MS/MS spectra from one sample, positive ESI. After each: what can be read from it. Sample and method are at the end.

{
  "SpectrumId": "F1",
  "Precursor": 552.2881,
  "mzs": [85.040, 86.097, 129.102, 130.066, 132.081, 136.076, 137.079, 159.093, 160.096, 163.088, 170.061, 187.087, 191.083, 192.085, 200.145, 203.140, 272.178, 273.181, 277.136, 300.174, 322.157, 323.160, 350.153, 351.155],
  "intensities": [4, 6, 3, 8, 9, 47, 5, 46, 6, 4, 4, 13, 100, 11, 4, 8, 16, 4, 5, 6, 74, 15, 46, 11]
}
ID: By mass alone: 132.081 C9H10N+, 86.097 C5H12N+. tR 3.6 min.

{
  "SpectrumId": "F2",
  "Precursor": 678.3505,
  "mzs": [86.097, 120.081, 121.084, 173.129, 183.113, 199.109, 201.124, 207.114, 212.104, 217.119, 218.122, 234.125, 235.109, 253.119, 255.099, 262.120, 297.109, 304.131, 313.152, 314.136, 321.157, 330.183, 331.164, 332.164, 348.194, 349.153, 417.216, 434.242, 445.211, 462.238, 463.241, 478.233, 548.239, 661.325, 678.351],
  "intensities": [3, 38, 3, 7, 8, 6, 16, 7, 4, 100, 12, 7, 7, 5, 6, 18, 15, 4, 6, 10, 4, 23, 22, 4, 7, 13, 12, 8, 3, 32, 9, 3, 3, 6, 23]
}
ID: By mass alone: 120.081 C8H10N+. tR 3.2 min.

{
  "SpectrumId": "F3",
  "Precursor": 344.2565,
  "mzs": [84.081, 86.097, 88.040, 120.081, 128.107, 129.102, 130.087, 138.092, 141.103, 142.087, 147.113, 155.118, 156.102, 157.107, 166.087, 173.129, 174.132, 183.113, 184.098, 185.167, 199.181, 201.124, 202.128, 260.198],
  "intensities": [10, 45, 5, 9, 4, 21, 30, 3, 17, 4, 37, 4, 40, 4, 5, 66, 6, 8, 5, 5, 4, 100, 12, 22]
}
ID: Tentative composition C22H34NO2+. The call may need more than this one scan. Some main peaks are unassigned, so the spectrum may be mixed. tR 3.2 min.

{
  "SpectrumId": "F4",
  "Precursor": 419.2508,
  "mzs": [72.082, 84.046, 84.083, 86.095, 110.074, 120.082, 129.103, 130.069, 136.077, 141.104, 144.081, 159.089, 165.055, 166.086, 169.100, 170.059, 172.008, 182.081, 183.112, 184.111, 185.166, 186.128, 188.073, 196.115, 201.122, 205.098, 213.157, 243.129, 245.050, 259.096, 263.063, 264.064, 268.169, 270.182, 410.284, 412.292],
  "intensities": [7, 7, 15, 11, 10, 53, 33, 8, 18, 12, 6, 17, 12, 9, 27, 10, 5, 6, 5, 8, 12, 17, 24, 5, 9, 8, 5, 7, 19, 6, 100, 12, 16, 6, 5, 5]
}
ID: By mass alone: 169.100 C13H13+, 144.081 C10H10N+. tR 3.5 min.

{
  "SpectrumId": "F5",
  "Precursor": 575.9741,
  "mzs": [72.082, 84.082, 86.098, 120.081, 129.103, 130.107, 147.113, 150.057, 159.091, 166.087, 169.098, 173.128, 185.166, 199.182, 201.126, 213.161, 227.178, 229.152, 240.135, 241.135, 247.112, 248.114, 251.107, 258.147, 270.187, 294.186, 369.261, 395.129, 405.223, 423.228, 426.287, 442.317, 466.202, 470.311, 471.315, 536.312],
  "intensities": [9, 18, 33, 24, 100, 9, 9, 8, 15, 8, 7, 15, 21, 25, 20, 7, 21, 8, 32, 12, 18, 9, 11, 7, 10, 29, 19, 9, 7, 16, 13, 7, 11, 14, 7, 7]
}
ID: By mass alone: 159.091 C10H11N2+, 120.081 C8H10N+. tR 3.5 min.

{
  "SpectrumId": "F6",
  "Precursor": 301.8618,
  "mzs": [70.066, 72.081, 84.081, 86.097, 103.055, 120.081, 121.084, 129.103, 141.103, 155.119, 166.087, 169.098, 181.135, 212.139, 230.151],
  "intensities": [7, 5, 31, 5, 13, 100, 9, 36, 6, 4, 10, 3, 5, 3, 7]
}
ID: By mass alone: 84.081 C5H10N+, 70.066 C4H8N+. tR 3.2 min.

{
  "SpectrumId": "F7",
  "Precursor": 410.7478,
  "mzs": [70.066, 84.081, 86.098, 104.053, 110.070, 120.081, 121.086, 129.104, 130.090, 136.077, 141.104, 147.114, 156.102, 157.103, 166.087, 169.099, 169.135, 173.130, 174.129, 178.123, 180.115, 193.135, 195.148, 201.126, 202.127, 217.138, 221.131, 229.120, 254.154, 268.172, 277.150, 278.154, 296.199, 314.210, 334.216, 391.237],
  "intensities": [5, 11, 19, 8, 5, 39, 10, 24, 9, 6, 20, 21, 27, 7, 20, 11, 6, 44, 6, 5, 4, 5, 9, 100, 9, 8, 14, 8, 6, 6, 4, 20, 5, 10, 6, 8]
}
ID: By mass alone: 120.081 C8H10N+, 84.081 C5H10N+. tR 3.5 min.

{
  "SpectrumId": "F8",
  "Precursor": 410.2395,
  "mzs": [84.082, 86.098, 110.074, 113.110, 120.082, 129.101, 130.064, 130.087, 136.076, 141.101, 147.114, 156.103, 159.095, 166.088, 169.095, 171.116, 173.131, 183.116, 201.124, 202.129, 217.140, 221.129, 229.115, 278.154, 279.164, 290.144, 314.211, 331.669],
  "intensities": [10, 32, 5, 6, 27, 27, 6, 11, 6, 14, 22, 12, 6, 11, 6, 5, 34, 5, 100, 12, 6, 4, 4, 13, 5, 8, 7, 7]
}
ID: By mass alone: 136.076 C8H10NO+, 130.087 C6H12NO2+, 130.064 C9H8N+. tR 3.5 min.

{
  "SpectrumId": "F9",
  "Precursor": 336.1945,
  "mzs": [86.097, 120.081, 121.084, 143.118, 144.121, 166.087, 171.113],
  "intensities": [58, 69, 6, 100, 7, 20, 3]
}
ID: Likely formula C17H25N3O4 ([M+H]+, ion C17H26N3O4+). tR 3.3 min.
Peak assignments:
- 86.097 = C5H12N+
- 120.081 = C8H10N+
- 143.118 = C7H15N2O+
Structure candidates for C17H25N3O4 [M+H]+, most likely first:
- Gly-Leu-Phe, CC(C)CC(NC(=O)CN)C(=O)NC(Cc1ccccc1)C(=O)O: 30%
- Leu-Gly-Phe, CC(C)CC(N)C(=O)NCC(=O)NC(Cc1ccccc1)C(=O)O: 17%
- other: 53%

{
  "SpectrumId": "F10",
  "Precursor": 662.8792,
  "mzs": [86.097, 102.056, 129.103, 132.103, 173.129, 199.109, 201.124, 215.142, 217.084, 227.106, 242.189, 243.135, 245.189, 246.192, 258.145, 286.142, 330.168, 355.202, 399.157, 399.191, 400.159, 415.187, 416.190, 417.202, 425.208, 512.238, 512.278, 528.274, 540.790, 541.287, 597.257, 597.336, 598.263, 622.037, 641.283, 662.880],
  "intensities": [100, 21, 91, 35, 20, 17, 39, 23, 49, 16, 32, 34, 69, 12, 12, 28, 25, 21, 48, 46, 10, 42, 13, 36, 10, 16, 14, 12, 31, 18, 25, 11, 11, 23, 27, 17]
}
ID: By mass alone: 102.056 C4H8NO2+, 86.097 C5H12N+. tR 3.7 min.

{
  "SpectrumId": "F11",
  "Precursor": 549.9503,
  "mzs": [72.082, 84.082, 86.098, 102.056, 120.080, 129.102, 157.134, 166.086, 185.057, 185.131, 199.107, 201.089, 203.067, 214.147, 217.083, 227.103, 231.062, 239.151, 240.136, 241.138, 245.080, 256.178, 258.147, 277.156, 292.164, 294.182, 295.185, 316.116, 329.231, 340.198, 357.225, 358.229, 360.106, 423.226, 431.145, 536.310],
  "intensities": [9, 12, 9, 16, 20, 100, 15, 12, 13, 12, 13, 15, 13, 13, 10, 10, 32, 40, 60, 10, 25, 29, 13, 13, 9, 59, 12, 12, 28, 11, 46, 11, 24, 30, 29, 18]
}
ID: By mass alone: 120.080 C8H10N+. tR 3.3 min.

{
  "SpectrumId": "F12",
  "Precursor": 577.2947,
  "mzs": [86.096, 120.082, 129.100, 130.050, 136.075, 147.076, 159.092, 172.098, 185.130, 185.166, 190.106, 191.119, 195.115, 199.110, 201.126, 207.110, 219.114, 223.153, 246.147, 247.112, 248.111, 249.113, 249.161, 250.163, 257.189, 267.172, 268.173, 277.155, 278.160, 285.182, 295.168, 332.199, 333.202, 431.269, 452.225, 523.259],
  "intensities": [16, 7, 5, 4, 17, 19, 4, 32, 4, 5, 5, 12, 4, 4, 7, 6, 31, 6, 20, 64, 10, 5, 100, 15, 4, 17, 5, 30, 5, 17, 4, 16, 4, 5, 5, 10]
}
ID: Losses from the precursor: 3 H2O to 523.259. By mass alone: 86.096 C5H12N+. tR 3.3 min.

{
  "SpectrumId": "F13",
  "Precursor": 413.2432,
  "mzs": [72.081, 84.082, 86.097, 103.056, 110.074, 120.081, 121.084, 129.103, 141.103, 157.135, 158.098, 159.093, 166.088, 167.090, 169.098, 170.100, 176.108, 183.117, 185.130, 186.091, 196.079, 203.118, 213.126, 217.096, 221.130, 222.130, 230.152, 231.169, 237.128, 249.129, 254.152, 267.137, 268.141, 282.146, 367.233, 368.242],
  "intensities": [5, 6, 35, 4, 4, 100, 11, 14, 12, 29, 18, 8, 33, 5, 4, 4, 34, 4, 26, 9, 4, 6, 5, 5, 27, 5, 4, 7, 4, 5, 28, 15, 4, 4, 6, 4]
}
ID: By mass alone: 141.103 C7H13N2O+, 120.081 C8H10N+, 72.081 C4H10N+. tR 3.5 min.

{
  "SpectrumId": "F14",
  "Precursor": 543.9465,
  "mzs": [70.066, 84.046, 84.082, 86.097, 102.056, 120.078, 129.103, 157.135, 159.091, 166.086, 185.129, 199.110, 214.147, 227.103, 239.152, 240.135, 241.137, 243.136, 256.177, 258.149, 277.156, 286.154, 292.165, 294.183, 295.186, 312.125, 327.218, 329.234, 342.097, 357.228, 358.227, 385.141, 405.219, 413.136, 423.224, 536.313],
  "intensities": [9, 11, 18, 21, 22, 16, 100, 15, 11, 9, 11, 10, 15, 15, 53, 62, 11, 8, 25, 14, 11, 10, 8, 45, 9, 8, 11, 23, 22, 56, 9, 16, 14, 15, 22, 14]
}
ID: By mass alone: 159.091 C10H11N2+. tR 3.4 min.

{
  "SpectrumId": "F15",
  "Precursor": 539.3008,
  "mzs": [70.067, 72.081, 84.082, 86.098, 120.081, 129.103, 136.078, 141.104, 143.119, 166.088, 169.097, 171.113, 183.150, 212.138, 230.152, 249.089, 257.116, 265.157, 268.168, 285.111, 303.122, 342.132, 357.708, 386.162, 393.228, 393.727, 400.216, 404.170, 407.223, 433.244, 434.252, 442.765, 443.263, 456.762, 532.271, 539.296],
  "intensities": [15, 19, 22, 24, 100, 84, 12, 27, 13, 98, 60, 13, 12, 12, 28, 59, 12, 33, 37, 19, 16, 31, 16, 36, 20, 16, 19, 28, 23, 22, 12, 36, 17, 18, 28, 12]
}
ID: By mass alone: 120.081 C8H10N+, 72.081 C4H10N+. tR 3.6 min.

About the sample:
Organism or sample type: Homo sapiens
MS platform: maXis
Study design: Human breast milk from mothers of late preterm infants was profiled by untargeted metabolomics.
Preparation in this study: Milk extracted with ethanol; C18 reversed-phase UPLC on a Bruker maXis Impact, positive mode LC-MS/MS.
Sample: method: C18 RP-UPLC, positive mode, Bruker maXis Impact; clinical group: healthy; material: breast milk; extract: ethanol
